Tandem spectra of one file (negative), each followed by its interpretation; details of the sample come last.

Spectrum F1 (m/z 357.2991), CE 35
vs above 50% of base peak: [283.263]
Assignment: Composition C21H41O4-; not identified further. This scan alone may not settle the call. (p = 0.98). It comes off at 1.9 min.
Peak formulas, by exact mass: 283.263 C18H35O2- (loss of C3H6O2)

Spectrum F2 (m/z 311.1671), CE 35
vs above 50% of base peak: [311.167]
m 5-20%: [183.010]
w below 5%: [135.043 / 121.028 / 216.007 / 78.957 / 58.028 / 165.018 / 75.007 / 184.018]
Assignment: Composition C17H27O3S-; not identified further. This scan alone may not settle the call. It comes off at 1.9 min.

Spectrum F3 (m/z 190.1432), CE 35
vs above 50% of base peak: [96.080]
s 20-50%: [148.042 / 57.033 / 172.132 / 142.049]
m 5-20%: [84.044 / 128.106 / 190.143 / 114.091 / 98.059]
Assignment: Composition C9H20NO3-; not identified further. This scan alone may not settle the call. Much of the strong signal is not assigned to this ion. It comes off at 2.0 min.

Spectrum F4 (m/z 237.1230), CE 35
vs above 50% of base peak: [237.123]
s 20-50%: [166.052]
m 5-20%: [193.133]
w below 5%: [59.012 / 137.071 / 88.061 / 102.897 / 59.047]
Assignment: Tentative composition C12H17N2O3-. This scan alone may not settle the call. It comes off at 1.3 min.

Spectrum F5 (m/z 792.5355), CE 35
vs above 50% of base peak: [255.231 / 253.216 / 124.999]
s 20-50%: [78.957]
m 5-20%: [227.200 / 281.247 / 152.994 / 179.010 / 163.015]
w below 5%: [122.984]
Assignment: [M-H]- of C41H80NO11P; a weak lead is CCCCCCCCCCCCCCCC(=O)OCC(COP(=O)(O)OCCNC(=O)OCCOC)OC(=O)CCCCCCCCCCCCCCC or something close to it. (p = 0.51). It comes off at 1.6 min.
Peak formulas, by exact mass: 227.200 C14H27O2- | 253.216 C16H29O2- | 255.231 C16H31O2- | 281.247 C18H33O2-
Candidates for C41H80NO11P [M-H]-, with the chance of each: CCCCCCCCCCCCCCCC(=O)OCC(COP(=O)(O)OCCNC(=O)OCCOC)OC(=O)CCCCCCCCCCCCCCC, p=0.51 | not listed, p=0.49

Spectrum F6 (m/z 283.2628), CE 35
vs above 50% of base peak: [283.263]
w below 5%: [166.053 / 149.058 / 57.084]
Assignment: Tentative composition C18H35O2-. It comes off at 1.1 min.

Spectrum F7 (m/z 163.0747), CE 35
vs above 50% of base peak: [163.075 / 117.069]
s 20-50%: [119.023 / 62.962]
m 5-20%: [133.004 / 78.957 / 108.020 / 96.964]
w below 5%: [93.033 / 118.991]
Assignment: Neutral losses: CH2O2 to 117.069. By mass alone: 108.020 C4H2N3O-. It comes off at 1.9 min.

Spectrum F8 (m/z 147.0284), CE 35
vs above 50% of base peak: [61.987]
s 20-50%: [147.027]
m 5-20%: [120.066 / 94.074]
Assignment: Tentative composition C5H7O5-. This scan alone may not settle the call. Much of the strong signal is not assigned to this ion. The spectrum may be mixed. It comes off at 0.9 min.

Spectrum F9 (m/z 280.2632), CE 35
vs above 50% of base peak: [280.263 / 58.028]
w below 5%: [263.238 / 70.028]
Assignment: Composition C18H34NO-; not identified further. It comes off at 1.5 min.

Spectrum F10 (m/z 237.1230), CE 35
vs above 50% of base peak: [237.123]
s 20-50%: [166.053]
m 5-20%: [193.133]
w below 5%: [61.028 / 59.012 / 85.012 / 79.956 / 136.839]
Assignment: Tentative composition C12H17N2O3-. This scan alone may not settle the call. It comes off at 0.6 min.

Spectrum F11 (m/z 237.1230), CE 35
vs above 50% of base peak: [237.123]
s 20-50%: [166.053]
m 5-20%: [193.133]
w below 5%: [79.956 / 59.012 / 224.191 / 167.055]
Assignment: Tentative composition C12H17N2O3-. This scan alone may not settle the call. It comes off at 0.2 min.

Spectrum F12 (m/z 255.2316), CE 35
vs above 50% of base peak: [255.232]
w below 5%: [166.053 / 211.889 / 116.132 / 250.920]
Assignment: Tentative composition C16H31O2-. It comes off at 1.3 min.

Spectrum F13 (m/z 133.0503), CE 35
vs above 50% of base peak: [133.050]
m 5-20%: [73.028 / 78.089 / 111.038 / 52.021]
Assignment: Tentative composition C5H9O4-. It comes off at 0.9 min.

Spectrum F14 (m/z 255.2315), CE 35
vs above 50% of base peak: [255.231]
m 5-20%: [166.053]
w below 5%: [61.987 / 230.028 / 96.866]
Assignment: Tentative composition C16H31O2-. It comes off at 0.5 min.

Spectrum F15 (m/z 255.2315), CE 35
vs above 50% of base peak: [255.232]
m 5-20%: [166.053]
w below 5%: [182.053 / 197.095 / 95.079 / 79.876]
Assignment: Tentative composition C16H31O2-. It comes off at 0.9 min.

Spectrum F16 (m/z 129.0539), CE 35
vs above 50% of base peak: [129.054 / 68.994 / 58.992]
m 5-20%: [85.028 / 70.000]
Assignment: Ion C6H9O3-, likely [M-H]- of C6H10O3; structure open. It comes off at 2.0 min.

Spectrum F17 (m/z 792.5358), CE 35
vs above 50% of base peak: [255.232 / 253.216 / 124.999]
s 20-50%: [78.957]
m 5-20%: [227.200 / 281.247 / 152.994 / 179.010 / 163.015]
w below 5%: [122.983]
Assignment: [M-H]- of C41H80NO11P; a weak lead is CCCCCCCCCCCCCCCC(=O)OCC(COP(=O)(O)OCCNC(=O)OCCOC)OC(=O)CCCCCCCCCCCCCCC or something close to it. (p = 0.51). It comes off at 2.0 min.
Peak formulas, by exact mass: 227.200 C14H27O2- | 253.216 C16H29O2- | 255.232 C16H31O2- | 281.247 C18H33O2-
Candidates for C41H80NO11P [M-H]-, with the chance of each: CCCCCCCCCCCCCCCC(=O)OCC(COP(=O)(O)OCCNC(=O)OCCOC)OC(=O)CCCCCCCCCCCCCCC, p=0.51 | not listed, p=0.49

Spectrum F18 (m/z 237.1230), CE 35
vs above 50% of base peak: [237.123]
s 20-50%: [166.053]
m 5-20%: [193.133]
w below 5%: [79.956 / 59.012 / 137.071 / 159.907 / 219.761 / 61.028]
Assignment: Tentative composition C12H17N2O3-. This scan alone may not settle the call. It comes off at 1.0 min.

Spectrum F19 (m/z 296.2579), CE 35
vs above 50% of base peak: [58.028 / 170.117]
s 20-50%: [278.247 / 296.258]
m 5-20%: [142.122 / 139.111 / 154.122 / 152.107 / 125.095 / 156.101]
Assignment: Composition C18H34NO2-; not identified further. Much of the strong signal is not assigned to this ion. It comes off at 1.6 min.

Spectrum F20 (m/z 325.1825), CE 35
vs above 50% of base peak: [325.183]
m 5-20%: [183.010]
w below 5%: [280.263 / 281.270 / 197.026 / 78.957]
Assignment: Tentative composition C18H29O3S-. It comes off at 1.8 min.

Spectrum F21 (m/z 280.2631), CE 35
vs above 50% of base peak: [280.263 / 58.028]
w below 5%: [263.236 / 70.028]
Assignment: Composition C18H34NO-; not identified further. It comes off at 1.9 min.

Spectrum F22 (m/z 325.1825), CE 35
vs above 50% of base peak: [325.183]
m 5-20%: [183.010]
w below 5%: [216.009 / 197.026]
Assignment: Composition C18H29O3S-; not identified further. This scan alone may not settle the call. It comes off at 1.4 min.

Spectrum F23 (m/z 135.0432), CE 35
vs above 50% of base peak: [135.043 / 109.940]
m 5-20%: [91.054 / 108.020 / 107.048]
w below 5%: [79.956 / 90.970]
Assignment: Neutral losses: CO2 to 91.054. By mass alone: 108.020 C4H2N3O-. It comes off at 1.8 min.

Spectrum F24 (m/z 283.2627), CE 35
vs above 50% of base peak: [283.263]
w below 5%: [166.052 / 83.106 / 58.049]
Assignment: Tentative composition C18H35O2-. It comes off at 0.6 min.

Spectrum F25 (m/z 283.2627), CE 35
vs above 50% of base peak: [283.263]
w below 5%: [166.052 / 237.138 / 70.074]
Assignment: Tentative composition C18H35O2-. It comes off at 0.2 min.

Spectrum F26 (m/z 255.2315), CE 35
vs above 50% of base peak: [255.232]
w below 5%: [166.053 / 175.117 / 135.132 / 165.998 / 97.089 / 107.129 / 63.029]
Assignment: Tentative composition C16H31O2-. It comes off at 0.1 min.

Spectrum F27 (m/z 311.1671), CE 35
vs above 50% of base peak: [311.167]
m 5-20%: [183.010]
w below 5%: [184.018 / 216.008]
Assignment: Tentative composition C17H27O3S-. This scan alone may not settle the call. It comes off at 1.5 min.

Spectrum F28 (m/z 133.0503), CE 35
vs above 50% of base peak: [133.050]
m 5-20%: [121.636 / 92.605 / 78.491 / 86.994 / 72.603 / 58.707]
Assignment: Tentative composition C5H9O4-. This scan alone may not settle the call. It comes off at 0.5 min.

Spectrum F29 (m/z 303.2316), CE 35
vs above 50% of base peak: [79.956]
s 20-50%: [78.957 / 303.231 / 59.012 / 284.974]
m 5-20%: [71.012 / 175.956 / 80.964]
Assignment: Tentative composition C20H31O2-. Much of the strong signal is not assigned to this ion. It comes off at 1.9 min.

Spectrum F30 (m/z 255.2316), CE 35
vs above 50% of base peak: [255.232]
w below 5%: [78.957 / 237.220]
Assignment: Composition C16H31O2-; not identified further. This scan alone may not settle the call. It comes off at 2.1 min.

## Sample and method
Organism or sample type: Mus musculus
Mass spectrometer: Thermo Q Exactive Orbitrap
Study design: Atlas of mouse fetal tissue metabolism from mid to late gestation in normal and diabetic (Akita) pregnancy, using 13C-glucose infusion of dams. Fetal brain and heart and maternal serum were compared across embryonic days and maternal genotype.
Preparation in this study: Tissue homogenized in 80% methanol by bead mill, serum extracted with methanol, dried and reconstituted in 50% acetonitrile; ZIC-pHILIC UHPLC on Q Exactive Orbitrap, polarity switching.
Material: fetal brain
Treatment: 13C-glucose infusion of dam for 3 hours
Health: normal pregnancy (euglycemic)
Genotype: wild type dam
Time: embryonic day 12
Title: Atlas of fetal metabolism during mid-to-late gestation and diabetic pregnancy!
